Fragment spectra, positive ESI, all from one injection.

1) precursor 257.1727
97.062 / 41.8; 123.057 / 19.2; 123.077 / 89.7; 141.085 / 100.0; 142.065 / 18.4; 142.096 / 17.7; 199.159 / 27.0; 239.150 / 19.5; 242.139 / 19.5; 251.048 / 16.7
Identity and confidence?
Formula: undetermined. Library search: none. Retention 5.0 min.

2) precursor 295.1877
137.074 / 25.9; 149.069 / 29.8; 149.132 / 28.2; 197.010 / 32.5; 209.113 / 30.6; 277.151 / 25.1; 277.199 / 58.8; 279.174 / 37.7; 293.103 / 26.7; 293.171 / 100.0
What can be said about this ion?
Tentative composition C17H27O4+. This scan alone may not settle the call. Much of the strong signal is not assigned to this ion. Retention 3.7 min.

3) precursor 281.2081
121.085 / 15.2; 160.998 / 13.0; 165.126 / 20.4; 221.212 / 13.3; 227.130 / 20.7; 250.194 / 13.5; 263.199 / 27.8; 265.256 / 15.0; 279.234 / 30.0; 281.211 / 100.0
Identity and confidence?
Mass differences fit H2O to 263.199. Low-mass fragments fit 121.085 C5H13O3+. Formula: undetermined. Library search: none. Retention 5.3 min.

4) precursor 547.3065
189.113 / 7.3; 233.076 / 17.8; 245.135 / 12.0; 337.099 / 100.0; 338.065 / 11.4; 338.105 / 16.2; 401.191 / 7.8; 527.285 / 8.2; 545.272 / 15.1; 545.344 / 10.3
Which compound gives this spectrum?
Formula: undetermined. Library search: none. Retention 4.8 min.

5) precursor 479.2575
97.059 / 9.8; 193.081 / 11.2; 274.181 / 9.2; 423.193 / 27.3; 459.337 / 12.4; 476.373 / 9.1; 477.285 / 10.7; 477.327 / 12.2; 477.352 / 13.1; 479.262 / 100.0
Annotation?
Mass differences fit C4H8 to 423.193. Formula: undetermined. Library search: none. Retention 7.5 min.

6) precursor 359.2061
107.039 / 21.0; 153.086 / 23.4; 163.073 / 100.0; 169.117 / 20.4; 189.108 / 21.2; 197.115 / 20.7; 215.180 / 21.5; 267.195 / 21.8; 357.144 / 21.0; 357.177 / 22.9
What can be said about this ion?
Formula: undetermined. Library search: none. Retention 4.8 min.

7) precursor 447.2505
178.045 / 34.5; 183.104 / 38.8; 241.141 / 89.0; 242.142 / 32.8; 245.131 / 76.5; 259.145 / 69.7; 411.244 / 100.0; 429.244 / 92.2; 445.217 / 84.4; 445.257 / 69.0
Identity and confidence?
Mass differences fit H2O to 429.244. Formula: undetermined. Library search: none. Retention 4.5 min.

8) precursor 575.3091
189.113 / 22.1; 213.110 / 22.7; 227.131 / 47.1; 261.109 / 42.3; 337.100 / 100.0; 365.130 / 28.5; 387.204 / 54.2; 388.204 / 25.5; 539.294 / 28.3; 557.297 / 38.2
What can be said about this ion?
Mass differences fit H2O to 557.297, 2 H2O to 539.294. Formula: undetermined. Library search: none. Retention 4.9 min.

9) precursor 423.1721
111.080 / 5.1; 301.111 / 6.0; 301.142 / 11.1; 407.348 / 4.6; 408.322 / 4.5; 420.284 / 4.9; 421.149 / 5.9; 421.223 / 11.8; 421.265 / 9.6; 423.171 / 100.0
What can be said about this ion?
Formula: undetermined. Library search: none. Retention 6.4 min.

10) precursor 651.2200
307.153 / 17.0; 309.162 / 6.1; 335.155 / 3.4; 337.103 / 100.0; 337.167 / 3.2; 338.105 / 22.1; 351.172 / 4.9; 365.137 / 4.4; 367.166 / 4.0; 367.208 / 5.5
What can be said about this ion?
[2M+Na]+ of C18H18O5, probably Diethylene glycol dibenzoate, O=C(OCCOCCOC(=O)c1ccccc1)c1ccccc1. This ion alone may not settle the call. (p = 0.76). Retention 3.0 min.

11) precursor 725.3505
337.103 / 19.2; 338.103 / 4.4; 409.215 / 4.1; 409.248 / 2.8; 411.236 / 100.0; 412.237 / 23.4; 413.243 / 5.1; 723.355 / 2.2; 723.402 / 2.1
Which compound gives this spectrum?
Tentative composition C38H54NaO12+. (p = 0.52). Retention 5.5 min.
Peaks:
  409.215 C27H30NaO2+

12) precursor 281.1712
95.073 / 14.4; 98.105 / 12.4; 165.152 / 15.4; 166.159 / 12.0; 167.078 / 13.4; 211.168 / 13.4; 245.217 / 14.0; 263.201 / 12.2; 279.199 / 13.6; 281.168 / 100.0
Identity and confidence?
Formula: undetermined. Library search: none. Retention 5.8 min.

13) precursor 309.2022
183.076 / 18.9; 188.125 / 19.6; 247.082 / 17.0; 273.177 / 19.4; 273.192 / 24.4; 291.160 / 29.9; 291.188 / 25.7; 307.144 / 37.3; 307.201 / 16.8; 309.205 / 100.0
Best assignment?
Formula: undetermined. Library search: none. Retention 3.6 min.

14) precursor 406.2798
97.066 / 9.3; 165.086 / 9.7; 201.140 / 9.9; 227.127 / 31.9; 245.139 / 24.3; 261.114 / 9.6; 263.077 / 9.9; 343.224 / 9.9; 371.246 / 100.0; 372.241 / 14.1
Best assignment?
Mass differences fit H2O + NH3 to 371.246. Low-mass fragments fit 97.066 C6H9O+. Formula: undetermined. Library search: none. Retention 5.5 min.

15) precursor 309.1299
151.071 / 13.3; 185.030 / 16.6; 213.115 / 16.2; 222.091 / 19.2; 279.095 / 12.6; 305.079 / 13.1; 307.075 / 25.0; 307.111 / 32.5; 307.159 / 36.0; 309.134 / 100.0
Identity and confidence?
Formula: undetermined. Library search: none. Retention 2.6 min.

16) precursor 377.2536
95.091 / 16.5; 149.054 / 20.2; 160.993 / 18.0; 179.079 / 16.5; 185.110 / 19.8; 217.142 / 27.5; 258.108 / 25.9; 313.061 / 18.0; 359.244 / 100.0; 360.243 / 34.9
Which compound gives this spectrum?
Mass differences fit H2O to 359.244. Formula: undetermined. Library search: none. Retention 4.0 min.

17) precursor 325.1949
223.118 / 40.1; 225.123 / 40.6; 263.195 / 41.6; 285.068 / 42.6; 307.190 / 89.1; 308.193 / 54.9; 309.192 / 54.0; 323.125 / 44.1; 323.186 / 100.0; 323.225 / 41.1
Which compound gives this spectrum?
Formula: undetermined. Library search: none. Retention 4.5 min.

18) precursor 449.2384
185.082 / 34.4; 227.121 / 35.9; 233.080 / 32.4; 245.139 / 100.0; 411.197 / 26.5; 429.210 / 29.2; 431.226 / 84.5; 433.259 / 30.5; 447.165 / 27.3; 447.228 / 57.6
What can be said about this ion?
Mass differences fit H2O to 431.226. Formula candidates: C22H33N4O6+ (74% of fragment height). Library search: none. Retention 3.8 min.

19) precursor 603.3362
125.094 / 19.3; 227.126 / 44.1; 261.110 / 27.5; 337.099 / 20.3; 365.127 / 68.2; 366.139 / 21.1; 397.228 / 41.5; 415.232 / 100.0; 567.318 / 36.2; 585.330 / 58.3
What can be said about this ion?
Tentative composition C30H51O12+. Retention 5.3 min.
Peaks:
  227.126 C12H19O4+
  261.110 C15H17O4+
  415.232 C21H35O8+
  567.318 C30H47O10+
  585.330 C30H49O11+

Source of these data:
Source given for the study: environmental samples
Mass spectrometer: maXis
Sample metadata: setting: temperate forest facility; method: reverse phase C18, positive ESI, maXis II; treatment: cadaver decomposition; material: soil swab near human cadaver
Dataset: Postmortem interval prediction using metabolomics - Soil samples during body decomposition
